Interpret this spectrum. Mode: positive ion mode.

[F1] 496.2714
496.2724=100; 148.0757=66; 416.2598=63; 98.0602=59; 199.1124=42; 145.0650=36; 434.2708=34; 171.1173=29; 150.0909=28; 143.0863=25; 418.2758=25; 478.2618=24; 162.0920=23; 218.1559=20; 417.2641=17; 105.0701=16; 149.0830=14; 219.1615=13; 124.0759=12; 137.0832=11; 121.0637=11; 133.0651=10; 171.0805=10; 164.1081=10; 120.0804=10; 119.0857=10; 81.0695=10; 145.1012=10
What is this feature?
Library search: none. No confident formula. Low-mass fragments fit 171.1173 C13H15+, 149.0830 C7H9N4+, 145.1012 C11H13+, 143.0863 C11H11+, 124.0759 C7H10NO+, 119.0857 C9H11+, 105.0701 C8H9+, 98.0602 C5H8NO+. Eluted at 288 s.

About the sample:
Acquired on: maXis
Sample metadata: method: LC-MS/MS, qTOF maXis II HD; run type: standard; material: pesticide standard mix 4
Project: Pesticide standards on the qTOF Maxis II HD in positive and negative ionisation mode. Collected for the EU project 3D-Plant2Cells
Accession: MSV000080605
